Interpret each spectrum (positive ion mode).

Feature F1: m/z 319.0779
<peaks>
  <ion mz="107.051" h="7"/>
  <ion mz="109.062" h="11" assignment="C7H9O+"/>
  <ion mz="123.044" h="23" assignment="C7H7O2+ (C9H8O5 lost)"/>
  <ion mz="133.082" h="11"/>
  <ion mz="147.046" h="27"/>
  <ion mz="165.018" h="25" assignment="C8H5O4+ (C8H10O3 lost)"/>
  <ion mz="165.055" h="45" assignment="C9H9O3+ (C7H6O4 lost)"/>
  <ion mz="167.032" h="100" assignment="C8H7O4+ (C8H8O3 lost)"/>
  <ion mz="168.041" h="7"/>
  <ion mz="173.062" h="7"/>
  <ion mz="179.035" h="10" assignment="C9H7O4+ (C7H8O3 lost)"/>
  <ion mz="197.038" h="16"/>
  <ion mz="301.068" h="8" assignment="C16H13O6+ (H2O lost)"/>
  <ion mz="319.081" h="30" assignment="C16H15O7+ precursor"/>
</peaks>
Tentative composition C16H15O7+. This scan alone may not settle the call. Observed at 177 s.

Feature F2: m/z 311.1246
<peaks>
  <ion mz="165.068" h="33" assignment="C13H9+ (C6H10O4 lost)"/>
  <ion mz="189.070" h="30" assignment="C15H9+ (C4H10O4 lost)"/>
  <ion mz="195.080" h="26" assignment="C14H11O+ (C5H8O3 lost)"/>
  <ion mz="211.074" h="22" assignment="C14H11O2+ (C5H8O2 lost)"/>
  <ion mz="237.091" h="100" assignment="C16H13O2+ (C3H6O2 lost)"/>
  <ion mz="238.093" h="34"/>
  <ion mz="241.085" h="33" assignment="C15H13O3+ (C4H6O lost)"/>
  <ion mz="249.090" h="23" assignment="C17H13O2+ (C2H6O2 lost)"/>
  <ion mz="275.106" h="26" assignment="C19H15O2+ (2 H2O lost)"/>
  <ion mz="291.101" h="34"/>
  <ion mz="293.119" h="20" assignment="C19H17O3+ (H2O lost)"/>
  <ion mz="295.134" h="23"/>
  <ion mz="309.167" h="72"/>
  <ion mz="311.127" h="41" assignment="C19H19O4+ precursor"/>
</peaks>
Likely formula C19H18O4 ([M+H]+, ion C19H19O4+). This scan alone may not settle the call. Observed at 178 s.
Structure candidates for C19H18O4 [M+H]+, most likely first: O=C1CCc2ccc(O)c(c2)-c2cc(ccc2O)CCC2OC12 (8%) | O=C1C=CC(O)Cc2ccc(O)c(c2)-c2cc(ccc2O)CC1 (4%) | O=C1Cc2ccc(O)c(c2)-c2cc(ccc2O)CCCC2OC12 (4%) | O=C1C=CCCc2ccc(O)c(c2)-c2cc(ccc2O)CC1O (3%) | other (81%)

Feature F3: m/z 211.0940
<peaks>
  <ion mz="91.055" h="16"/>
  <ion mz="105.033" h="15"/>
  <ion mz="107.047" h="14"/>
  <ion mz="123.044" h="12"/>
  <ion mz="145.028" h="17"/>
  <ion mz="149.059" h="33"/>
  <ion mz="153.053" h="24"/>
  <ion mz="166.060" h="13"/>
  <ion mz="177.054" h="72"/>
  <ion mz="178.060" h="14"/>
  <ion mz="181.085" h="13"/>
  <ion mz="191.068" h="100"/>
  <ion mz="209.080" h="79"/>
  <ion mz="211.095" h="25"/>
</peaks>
Tentative composition C9H16NaO4+. Observed at 179 s.

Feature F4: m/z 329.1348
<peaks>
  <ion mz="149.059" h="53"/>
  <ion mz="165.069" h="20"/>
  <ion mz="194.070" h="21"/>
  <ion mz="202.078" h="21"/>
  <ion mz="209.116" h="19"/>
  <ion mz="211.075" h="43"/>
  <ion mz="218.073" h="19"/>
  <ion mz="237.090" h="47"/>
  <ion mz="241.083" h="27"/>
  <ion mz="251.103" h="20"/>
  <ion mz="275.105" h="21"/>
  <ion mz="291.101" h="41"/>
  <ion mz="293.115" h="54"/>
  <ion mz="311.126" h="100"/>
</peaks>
Tentative composition C14H21N2O7+. Observed at 179 s.

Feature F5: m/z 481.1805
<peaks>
  <ion mz="137.021" h="10" assignment="C7H5O3+"/>
  <ion mz="137.058" h="100" assignment="C8H9O2+"/>
  <ion mz="138.063" h="10"/>
  <ion mz="225.088" h="10" assignment="C15H13O2+"/>
  <ion mz="265.086" h="15" assignment="C17H13O3+"/>
  <ion mz="285.114" h="17" assignment="C17H17O4+ (C10H12O4 lost)"/>
  <ion mz="286.119" h="10"/>
  <ion mz="297.111" h="25" assignment="C18H17O4+ (C9H12O4 lost)"/>
  <ion mz="298.114" h="11"/>
  <ion mz="421.165" h="26" assignment="C25H25O6+ (C2H4O2 lost)"/>
  <ion mz="422.166" h="10"/>
  <ion mz="433.158" h="19" assignment="C26H25O6+ (CH4O2 lost)"/>
  <ion mz="434.169" h="10"/>
  <ion mz="445.152" h="14"/>
</peaks>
Tentative composition C27H29O8+. This scan alone may not settle the call. Observed at 179 s.

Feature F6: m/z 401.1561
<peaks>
  <ion mz="156.056" h="27"/>
  <ion mz="167.069" h="75" assignment="C9H11O3+"/>
  <ion mz="205.082" h="25" assignment="C12H13O3+ (C10H12O4 lost)"/>
  <ion mz="208.049" h="54"/>
  <ion mz="217.086" h="88" assignment="C13H13O3+ (C9H12O4 lost)"/>
  <ion mz="219.083" h="28" assignment="C9H15O6+ (C13H10O lost)"/>
  <ion mz="247.095" h="33" assignment="C14H15O4+ (C8H10O3 lost)"/>
  <ion mz="330.109" h="52"/>
  <ion mz="331.114" h="39" assignment="C18H19O6+ (C4H6O lost)"/>
  <ion mz="339.120" h="31" assignment="C20H19O5+ (C2H6O2 lost)"/>
  <ion mz="351.119" h="60" assignment="C21H19O5+ (CH6O2 lost)"/>
  <ion mz="383.146" h="90" assignment="C22H23O6+ (H2O lost)"/>
  <ion mz="384.154" h="40"/>
  <ion mz="401.158" h="100" assignment="C22H25O7+ precursor"/>
</peaks>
Tentatively syringaresinol, COc1cc(C2OCC3C(c4cc(OC)c(O)c(OC)c4)OCC23)cc(OC)c1O or a related isomer (C22H26O8, [M+H-H2O]+). Observed at 180 s.
Structure candidates for C22H26O8 [M+H-H2O]+, most likely first: syringaresinol, COc1cc(C2OCC3C(c4cc(OC)c(O)c(OC)c4)OCC23)cc(OC)c1O (35%) | other (65%)

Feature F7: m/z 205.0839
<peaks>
  <ion mz="102.046" h="28"/>
  <ion mz="115.054" h="55" assignment="C9H7+ (C3H6O3 lost)"/>
  <ion mz="117.068" h="26" assignment="C9H9+ (C3H4O3 lost)"/>
  <ion mz="145.064" h="96" assignment="C10H9O+ (C2H4O2 lost)"/>
  <ion mz="146.071" h="15"/>
  <ion mz="147.041" h="24" assignment="C9H7O2+ (C3H6O lost)"/>
  <ion mz="155.058" h="13"/>
  <ion mz="161.056" h="15"/>
  <ion mz="173.059" h="100" assignment="C11H9O2+ (CH4O lost)"/>
  <ion mz="174.065" h="13"/>
  <ion mz="175.074" h="14" assignment="C11H11O2+ (CH2O lost)"/>
  <ion mz="190.060" h="61"/>
  <ion mz="191.071" h="23" assignment="C11H11O3+ (CH2 lost)"/>
  <ion mz="205.084" h="57" assignment="C12H13O3+ precursor"/>
</peaks>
Tentative composition C12H13O3+. This scan alone may not settle the call. Observed at 180 s.

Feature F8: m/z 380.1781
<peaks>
  <ion mz="98.104" h="6"/>
  <ion mz="107.082" h="7" assignment="C3H11N2O2+"/>
  <ion mz="121.062" h="8"/>
  <ion mz="125.095" h="15" assignment="C8H13O+"/>
  <ion mz="149.057" h="6"/>
  <ion mz="150.064" h="14" assignment="C7H8N3O+"/>
  <ion mz="169.098" h="6" assignment="C8H13N2O2+"/>
  <ion mz="171.101" h="56" assignment="C9H15O3+"/>
  <ion mz="172.103" h="17"/>
  <ion mz="189.110" h="52" assignment="C9H17O4+ (C9H9N3O2 lost)"/>
  <ion mz="190.115" h="23"/>
  <ion mz="211.095" h="7" assignment="C11H15O4+ (C7H11N3O2 lost)"/>
  <ion mz="248.138" h="100" assignment="C13H18N3O2+ (C5H8O4 lost)"/>
  <ion mz="249.140" h="12"/>
</peaks>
Likely formula C18H25N3O6 ([M+H]+, ion C18H26N3O6+). Observed at 181 s.
Structure candidates for C18H25N3O6 [M+H]+, most likely first: CCCCCC(=O)Cc1cnc2ccn(C3OC(CO)C(O)C3O)c(=O)n12 (52%) | other (48%)

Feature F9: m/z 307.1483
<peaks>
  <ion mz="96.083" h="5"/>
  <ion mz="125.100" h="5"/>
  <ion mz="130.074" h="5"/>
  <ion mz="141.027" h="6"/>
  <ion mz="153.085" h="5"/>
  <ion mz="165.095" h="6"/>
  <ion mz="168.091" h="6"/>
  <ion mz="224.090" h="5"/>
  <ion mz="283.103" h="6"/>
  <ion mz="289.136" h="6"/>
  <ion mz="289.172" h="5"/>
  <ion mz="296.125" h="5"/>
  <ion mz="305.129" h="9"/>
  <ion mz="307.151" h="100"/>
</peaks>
Tentative composition C15H24NaO5+. Another ion of the same compound would help confirm this. Observed at 184 s.

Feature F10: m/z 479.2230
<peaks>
  <ion mz="107.048" h="100" assignment="C7H7O+"/>
  <ion mz="108.051" h="11"/>
  <ion mz="133.063" h="31" assignment="C9H9O+"/>
  <ion mz="137.059" h="12" assignment="C8H9O2+"/>
  <ion mz="147.078" h="15"/>
  <ion mz="161.095" h="10" assignment="C11H13O+"/>
  <ion mz="187.111" h="42" assignment="C13H15O+"/>
  <ion mz="281.151" h="67" assignment="C19H21O2+ (C6H14O7 lost)"/>
  <ion mz="282.154" h="23"/>
  <ion mz="287.126" h="6" assignment="C17H19O4+ (C8H16O5 lost)"/>
  <ion mz="299.161" h="24" assignment="C19H23O3+ (C6H12O6 lost)"/>
  <ion mz="305.152" h="8"/>
  <ion mz="317.171" h="13" assignment="C19H25O4+ (C6H10O5 lost)"/>
  <ion mz="331.152" h="12" assignment="C19H23O5+ (C6H12O4 lost)"/>
</peaks>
Tentatively OCC1OC(OC(CCc2ccc(O)cc2)CC(O)CCc2ccc(O)cc2)C(O)C(O)C1O or a related isomer (C25H34O9, [M+H]+). Observed at 185 s.
Structure candidates for C25H34O9 [M+H]+, most likely first: OCC1OC(OC(CCc2ccc(O)cc2)CC(O)CCc2ccc(O)cc2)C(O)C(O)C1O (32%) | OCC1OC(OC(CCc2ccc(O)cc2)C(O)CCCc2ccc(O)cc2)C(O)C(O)C1O (4%) | other (64%)

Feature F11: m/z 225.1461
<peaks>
  <ion mz="121.101" h="10" assignment="C9H13+ (C4H8O3 lost)"/>
  <ion mz="137.096" h="18" assignment="C9H13O+ (C4H8O2 lost)"/>
  <ion mz="147.081" h="8" assignment="C10H11O+ (C3H10O2 lost)"/>
  <ion mz="149.093" h="11"/>
  <ion mz="163.112" h="14" assignment="C11H15O+ (C2H6O2 lost)"/>
  <ion mz="165.129" h="8"/>
  <ion mz="173.099" h="11"/>
  <ion mz="191.107" h="8" assignment="C12H15O2+ (CH6O lost)"/>
  <ion mz="207.136" h="100" assignment="C13H19O2+ (H2O lost)"/>
  <ion mz="208.142" h="17"/>
  <ion mz="209.118" h="8" assignment="C12H17O3+ (CH4 lost)"/>
  <ion mz="209.153" h="9"/>
  <ion mz="223.134" h="10"/>
  <ion mz="225.146" h="14" assignment="C13H21O3+ precursor"/>
</peaks>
Tentative composition C13H21O3+. This scan alone may not settle the call. Observed at 186 s.

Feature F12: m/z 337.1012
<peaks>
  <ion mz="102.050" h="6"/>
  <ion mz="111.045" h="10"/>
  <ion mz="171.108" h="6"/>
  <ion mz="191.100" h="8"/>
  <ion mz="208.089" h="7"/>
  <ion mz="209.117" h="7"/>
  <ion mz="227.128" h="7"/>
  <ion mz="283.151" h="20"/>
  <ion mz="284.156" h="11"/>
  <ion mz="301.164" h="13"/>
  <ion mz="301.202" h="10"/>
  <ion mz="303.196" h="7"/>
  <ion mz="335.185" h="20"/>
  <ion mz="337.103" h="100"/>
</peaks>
Tentative composition C18H18NaO5+. Another ion of the same compound would help confirm this. Observed at 188 s.

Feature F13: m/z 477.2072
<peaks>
  <ion mz="107.047" h="28" assignment="C7H7O+"/>
  <ion mz="133.064" h="17" assignment="C9H9O+"/>
  <ion mz="149.058" h="43" assignment="C9H9O2+"/>
  <ion mz="157.062" h="20" assignment="C11H9O+"/>
  <ion mz="165.087" h="16"/>
  <ion mz="173.060" h="16" assignment="C11H9O2+"/>
  <ion mz="195.081" h="20" assignment="C14H11O+"/>
  <ion mz="223.073" h="16" assignment="C15H11O2+"/>
  <ion mz="279.136" h="69" assignment="C19H19O2+ (C6H14O7 lost)"/>
  <ion mz="297.146" h="100" assignment="C19H21O3+ (C6H12O6 lost)"/>
  <ion mz="298.152" h="43"/>
  <ion mz="315.157" h="22" assignment="C19H23O4+ (C6H10O5 lost)"/>
  <ion mz="321.146" h="36"/>
  <ion mz="339.156" h="43" assignment="C21H23O4+ (C4H10O5 lost)"/>
</peaks>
Tentative composition C25H33O9+. This scan alone may not settle the call. Observed at 188 s.
Structure candidates for C25H32O9 [M+H]+, most likely first: OCC1OC(OC2CCc3ccc(O)c(c3)-c3cc(ccc3O)CCC(O)C2)C(O)C(O)C1O (10%) | other (90%)

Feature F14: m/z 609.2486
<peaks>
  <ion mz="199.075" h="25" assignment="C13H11O2+"/>
  <ion mz="211.076" h="27" assignment="C14H11O2+"/>
  <ion mz="225.090" h="21" assignment="C15H13O2+"/>
  <ion mz="237.091" h="28" assignment="C16H13O2+"/>
  <ion mz="267.153" h="21"/>
  <ion mz="279.138" h="48" assignment="C19H19O2+"/>
  <ion mz="297.148" h="100" assignment="C19H21O3+"/>
  <ion mz="298.144" h="32"/>
  <ion mz="315.159" h="51" assignment="C19H23O4+"/>
  <ion mz="321.148" h="18" assignment="C21H21O3+"/>
  <ion mz="337.103" h="21"/>
  <ion mz="351.214" h="19" assignment="C20H31O5+"/>
  <ion mz="365.130" h="25" assignment="C11H25O13+"/>
  <ion mz="381.167" h="22" assignment="C23H25O5+"/>
</peaks>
Likely formula C30H40O13 ([M+H]+, ion C30H41O13+). This scan alone may not settle the call. Observed at 189 s.

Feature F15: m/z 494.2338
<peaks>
  <ion mz="105.069" h="10" assignment="C8H9+"/>
  <ion mz="107.048" h="83" assignment="C7H7O+"/>
  <ion mz="133.064" h="39" assignment="C9H9O+"/>
  <ion mz="149.060" h="11" assignment="C9H9O2+"/>
  <ion mz="165.090" h="25" assignment="C10H13O2+"/>
  <ion mz="279.132" h="13"/>
  <ion mz="283.151" h="14" assignment="C15H23O5+"/>
  <ion mz="295.131" h="28"/>
  <ion mz="296.135" h="15" assignment="C11H22NO8+ (C14H14O lost)"/>
  <ion mz="297.146" h="87" assignment="C19H21O3+ (C6H15NO6 lost)"/>
  <ion mz="298.151" h="28"/>
  <ion mz="313.147" h="11" assignment="C12H25O9+ (C13H11N lost)"/>
  <ion mz="315.158" h="100" assignment="C19H23O4+ (C6H13NO5 lost)"/>
  <ion mz="316.161" h="28"/>
</peaks>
Tentatively O=C(CCc1ccc(O)cc1)CC(CCc1ccc(O)cc1)OC1OC(CO)C(O)C(O)C1O or a related isomer (C25H32O9, [M+NH4]+). Class: Diarylheptanoids. Observed at 190 s.
Structure candidates for C25H32O9 [M+NH4]+, most likely first: O=C(CCc1ccc(O)cc1)CC(CCc1ccc(O)cc1)OC1OC(CO)C(O)C(O)C1O (57%) | other (43%)

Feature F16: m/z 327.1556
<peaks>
  <ion mz="133.065" h="46" assignment="C9H9O+ (C11H14O3 lost)"/>
  <ion mz="134.068" h="18"/>
  <ion mz="135.079" h="20" assignment="C9H11O+ (C11H12O3 lost)"/>
  <ion mz="137.059" h="100" assignment="C8H9O2+ (C12H14O2 lost)"/>
  <ion mz="138.060" h="27"/>
  <ion mz="157.061" h="16"/>
  <ion mz="163.074" h="87" assignment="C10H11O2+ (C10H12O2 lost)"/>
  <ion mz="207.137" h="18" assignment="C13H19O2+ (C7H4O2 lost)"/>
  <ion mz="285.276" h="24"/>
  <ion mz="295.133" h="34" assignment="C19H19O3+ (CH4O lost)"/>
  <ion mz="295.189" h="16"/>
  <ion mz="325.164" h="33"/>
  <ion mz="325.196" h="72"/>
  <ion mz="327.159" h="40" assignment="C20H23O4+ precursor"/>
</peaks>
Tentative composition C20H23O4+. Observed at 191 s.
Structure candidates for C20H26O6 [M+H-2H2O]+, most likely first: Secoisolariciresinol, COc1cc(CC(CO)C(CO)Cc2ccc(O)c(OC)c2)ccc1O (26%) | other (74%)

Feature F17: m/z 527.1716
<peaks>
  <ion mz="105.033" h="24" assignment="C7H5O+"/>
  <ion mz="147.076" h="9"/>
  <ion mz="149.057" h="29"/>
  <ion mz="153.052" h="15"/>
  <ion mz="154.059" h="8"/>
  <ion mz="181.049" h="100" assignment="C9H9O4+"/>
  <ion mz="182.053" h="13"/>
  <ion mz="185.081" h="23" assignment="C9H13O4+"/>
  <ion mz="199.053" h="8"/>
  <ion mz="211.092" h="14"/>
  <ion mz="233.075" h="10"/>
  <ion mz="320.152" h="9"/>
  <ion mz="343.100" h="35" assignment="C15H19O9+ (C9H12O4 lost)"/>
  <ion mz="365.134" h="9" assignment="C22H21O5+ (C2H10O8 lost)"/>
</peaks>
Likely formula C24H30O13 ([M+H]+, ion C24H31O13+). This scan alone may not settle the call. Observed at 194 s.
Structure candidates for C24H30O13 [M+H]+, most likely first: COc1cc(C(=O)OCC2OC(Oc3cc(OC)c(OC)c(OC)c3)C(O)C(O)C2O)cc(OC)c1O (20%) | COc1cc(OC)c(OC2OC(COC(=O)c3cc(OC)c(O)c(OC)c3)C(O)C(O)C2O)c(OC)c1 (in silico) (3%) | other (77%)

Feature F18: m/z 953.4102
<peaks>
  <ion mz="211.075" h="19" assignment="C14H11O2+"/>
  <ion mz="223.074" h="28" assignment="C15H11O2+"/>
  <ion mz="237.090" h="26" assignment="C16H13O2+"/>
  <ion mz="251.107" h="21" assignment="C17H15O2+"/>
  <ion mz="261.127" h="17" assignment="C19H17O+"/>
  <ion mz="279.137" h="63" assignment="C19H19O2+"/>
  <ion mz="280.141" h="21"/>
  <ion mz="297.147" h="100" assignment="C19H21O3+"/>
  <ion mz="298.150" h="39"/>
  <ion mz="299.163" h="19" assignment="C19H23O3+"/>
  <ion mz="315.158" h="79" assignment="C19H23O4+"/>
  <ion mz="316.160" h="27"/>
  <ion mz="457.145" h="18"/>
  <ion mz="477.212" h="23"/>
</peaks>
Tentative composition C50H65O18+. Observed at 194 s.
Structure candidates for C25H32O9 [2M+H]+, most likely first: OCC1OC(OC2CCc3ccc(O)c(c3)-c3cc(ccc3O)CCC(O)C2)C(O)C(O)C1O (24%) | other (76%)

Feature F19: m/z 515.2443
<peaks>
  <ion mz="127.038" h="13" assignment="C6H7O3+"/>
  <ion mz="133.101" h="56" assignment="C10H13+"/>
  <ion mz="135.077" h="12"/>
  <ion mz="137.095" h="26" assignment="C9H13O+"/>
  <ion mz="145.049" h="13" assignment="C6H9O4+"/>
  <ion mz="163.058" h="16" assignment="C6H11O5+"/>
  <ion mz="191.142" h="100" assignment="C13H19O+"/>
  <ion mz="192.141" h="20"/>
  <ion mz="209.149" h="22"/>
  <ion mz="307.101" h="11" assignment="C12H19O9+"/>
  <ion mz="335.176" h="12"/>
  <ion mz="367.240" h="12"/>
  <ion mz="377.109" h="12" assignment="C15H21O11+ (C10H18 lost)"/>
  <ion mz="479.235" h="18"/>
</peaks>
Tentative composition C25H39O11+. Observed at 196 s.

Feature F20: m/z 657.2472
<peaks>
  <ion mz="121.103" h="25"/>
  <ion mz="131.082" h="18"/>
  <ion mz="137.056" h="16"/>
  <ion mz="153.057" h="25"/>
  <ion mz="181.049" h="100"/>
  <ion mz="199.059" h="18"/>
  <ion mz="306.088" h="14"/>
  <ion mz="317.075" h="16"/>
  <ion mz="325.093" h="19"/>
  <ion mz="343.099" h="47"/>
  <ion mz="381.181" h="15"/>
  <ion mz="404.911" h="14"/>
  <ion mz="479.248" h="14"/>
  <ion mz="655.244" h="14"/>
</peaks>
Tentative composition C34H41O13+. This scan alone may not settle the call. Observed at 197 s.

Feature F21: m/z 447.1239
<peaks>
  <ion mz="115.053" h="18" assignment="C9H7+"/>
  <ion mz="155.067" h="13"/>
  <ion mz="217.050" h="45" assignment="C12H9O4+"/>
  <ion mz="231.064" h="22" assignment="C13H11O4+"/>
  <ion mz="249.075" h="100" assignment="C13H13O5+ (C9H10O5 lost)"/>
  <ion mz="250.078" h="24"/>
  <ion mz="275.054" h="91" assignment="C14H11O6+ (C8H12O4 lost)"/>
  <ion mz="276.056" h="14"/>
  <ion mz="325.105" h="16" assignment="C19H17O5+ (C3H6O5 lost)"/>
  <ion mz="351.084" h="13" assignment="C20H15O6+ (C2H8O4 lost)"/>
  <ion mz="357.133" h="44" assignment="C20H21O6+ (C2H2O4 lost)"/>
  <ion mz="369.097" h="14" assignment="C20H17O7+ (C2H6O3 lost)"/>
  <ion mz="383.108" h="16" assignment="C21H19O7+ (CH2O2 + H2O lost)"/>
  <ion mz="401.121" h="44" assignment="C21H21O8+ (CH2O2 lost)"/>
</peaks>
Likely formula C22H22O10 ([M+H]+, ion C22H23O10+). This scan alone may not settle the call. Observed at 200 s.

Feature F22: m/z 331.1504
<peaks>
  <ion mz="105.033" h="9" assignment="C7H5O+"/>
  <ion mz="125.057" h="8" assignment="C7H9O2+"/>
  <ion mz="137.058" h="9" assignment="C8H9O2+ (C11H14O3 lost)"/>
  <ion mz="149.059" h="100" assignment="C9H9O2+ (C10H14O3 lost)"/>
  <ion mz="150.064" h="9"/>
  <ion mz="151.068" h="9"/>
  <ion mz="153.089" h="9" assignment="C9H13O2+ (C10H10O3 lost)"/>
  <ion mz="165.068" h="9" assignment="C13H9+ (C6H14O5 lost)"/>
  <ion mz="167.144" h="8" assignment="C11H19O+ (C8H4O4 lost)"/>
  <ion mz="195.101" h="12" assignment="C11H15O3+ (C8H8O2 lost)"/>
  <ion mz="213.109" h="14" assignment="C11H17O4+ (C8H6O lost)"/>
  <ion mz="277.178" h="30"/>
  <ion mz="278.180" h="10"/>
  <ion mz="279.192" h="9"/>
</peaks>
Tentative composition C19H23O5+. This scan alone may not settle the call. Observed at 200 s.

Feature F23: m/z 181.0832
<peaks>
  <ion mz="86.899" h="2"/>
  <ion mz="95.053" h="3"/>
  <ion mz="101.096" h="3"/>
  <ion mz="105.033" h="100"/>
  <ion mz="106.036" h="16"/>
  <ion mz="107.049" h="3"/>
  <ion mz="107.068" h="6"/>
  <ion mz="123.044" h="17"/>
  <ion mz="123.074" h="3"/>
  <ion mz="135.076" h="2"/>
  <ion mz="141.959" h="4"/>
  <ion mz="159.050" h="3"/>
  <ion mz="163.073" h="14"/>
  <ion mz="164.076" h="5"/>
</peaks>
Tentative composition C8H14NaO3+. Observed at 201 s.

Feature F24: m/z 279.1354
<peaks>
  <ion mz="107.048" h="17" assignment="C7H7O+ (C12H12O lost)"/>
  <ion mz="115.053" h="10" assignment="C9H7+ (C10H12O2 lost)"/>
  <ion mz="116.062" h="10"/>
  <ion mz="127.054" h="9" assignment="C10H7+ (C9H12O2 lost)"/>
  <ion mz="129.071" h="16" assignment="C10H9+ (C9H10O2 lost)"/>
  <ion mz="149.021" h="14"/>
  <ion mz="199.072" h="19"/>
  <ion mz="211.075" h="53" assignment="C14H11O2+ (C5H8 lost)"/>
  <ion mz="212.081" h="18"/>
  <ion mz="213.084" h="11"/>
  <ion mz="225.093" h="38"/>
  <ion mz="232.171" h="11"/>
  <ion mz="237.089" h="49" assignment="C16H13O2+ (C3H6 lost)"/>
  <ion mz="279.137" h="100" assignment="C19H19O2+ precursor"/>
</peaks>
Tentative composition C19H19O2+. Possibly formed in the source. Observed at 202 s.

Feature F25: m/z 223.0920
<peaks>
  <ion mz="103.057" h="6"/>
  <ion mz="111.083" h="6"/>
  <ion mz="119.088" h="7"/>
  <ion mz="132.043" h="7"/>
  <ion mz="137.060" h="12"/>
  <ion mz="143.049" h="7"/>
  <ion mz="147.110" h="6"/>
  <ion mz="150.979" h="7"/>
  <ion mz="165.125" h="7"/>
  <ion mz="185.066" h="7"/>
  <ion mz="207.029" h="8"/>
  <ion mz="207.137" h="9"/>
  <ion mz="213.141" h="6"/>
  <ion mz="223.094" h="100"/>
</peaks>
Tentative composition C10H16NaO4+. Another ion of the same compound would help confirm this. Observed at 205 s.

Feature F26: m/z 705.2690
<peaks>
  <ion mz="131.049" h="10" assignment="C9H7O+"/>
  <ion mz="137.058" h="13" assignment="C8H9O2+"/>
  <ion mz="140.048" h="11"/>
  <ion mz="163.074" h="25" assignment="C10H11O2+"/>
  <ion mz="177.091" h="12" assignment="C11H13O2+"/>
  <ion mz="181.048" h="100" assignment="C9H9O4+"/>
  <ion mz="182.053" h="22"/>
  <ion mz="219.101" h="22" assignment="C13H15O3+"/>
  <ion mz="231.105" h="13"/>
  <ion mz="328.167" h="10"/>
  <ion mz="343.100" h="22" assignment="C15H19O9+"/>
  <ion mz="351.214" h="10" assignment="C20H31O5+"/>
  <ion mz="365.136" h="44" assignment="C22H21O5+"/>
  <ion mz="365.194" h="17" assignment="C20H29O6+"/>
</peaks>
Likely formula C35H44O15 ([M+H]+, ion C35H45O15+). This scan alone may not settle the call. Observed at 206 s.
Structure candidates for C35H44O15 [M+H]+, most likely first: COc1cc(CC(CO)C(CO)Cc2ccc(OC3OC(COC(=O)c4cc(OC)c(O)c(OC)c4)C(O)C(O)C3O)c(OC)c2)ccc1O (in silico) (13%) | other (87%)

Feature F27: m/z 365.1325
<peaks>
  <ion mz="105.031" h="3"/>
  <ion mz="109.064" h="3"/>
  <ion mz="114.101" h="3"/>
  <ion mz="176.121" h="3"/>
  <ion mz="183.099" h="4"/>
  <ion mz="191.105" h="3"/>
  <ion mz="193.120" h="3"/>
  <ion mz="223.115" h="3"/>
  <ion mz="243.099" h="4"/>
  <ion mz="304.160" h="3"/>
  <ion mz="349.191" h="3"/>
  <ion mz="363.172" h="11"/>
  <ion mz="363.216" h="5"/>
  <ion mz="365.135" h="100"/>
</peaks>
Tentative composition C20H22NaO5+. Another ion of the same compound would help confirm this. Observed at 210 s.

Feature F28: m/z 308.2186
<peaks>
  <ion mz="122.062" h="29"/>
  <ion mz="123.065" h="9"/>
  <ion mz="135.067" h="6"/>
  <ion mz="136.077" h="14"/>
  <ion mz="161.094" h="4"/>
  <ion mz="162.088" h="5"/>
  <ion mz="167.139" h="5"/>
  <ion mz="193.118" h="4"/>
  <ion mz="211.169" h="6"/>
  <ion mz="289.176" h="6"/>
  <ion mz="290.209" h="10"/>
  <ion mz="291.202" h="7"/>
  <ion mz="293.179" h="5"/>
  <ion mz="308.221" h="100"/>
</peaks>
Tentative composition C18H30NO3+. This scan alone may not settle the call. Observed at 215 s.

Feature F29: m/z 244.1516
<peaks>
  <ion mz="95.085" h="7" assignment="C7H11+ (C5H11NO4 lost)"/>
  <ion mz="107.046" h="8"/>
  <ion mz="114.065" h="7"/>
  <ion mz="135.115" h="17" assignment="C10H15+ (C2H7NO4 lost)"/>
  <ion mz="153.093" h="7"/>
  <ion mz="163.007" h="7"/>
  <ion mz="163.110" h="29" assignment="C11H15O+ (CH7NO3 lost)"/>
  <ion mz="181.123" h="22" assignment="C11H17O2+ (CH5NO2 lost)"/>
  <ion mz="197.082" h="7"/>
  <ion mz="209.115" h="49" assignment="C12H17O3+ (H2O + NH3 lost)"/>
  <ion mz="209.154" h="11"/>
  <ion mz="210.118" h="22"/>
  <ion mz="227.128" h="100" assignment="C12H19O4+ (NH3 lost)"/>
  <ion mz="228.129" h="11"/>
</peaks>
Tentative composition C12H22NO4+. This scan alone may not settle the call. Observed at 217 s.

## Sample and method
Organism: Homo sapiens
Mass spectrometer: maXis
This injection: material: skin swab
Data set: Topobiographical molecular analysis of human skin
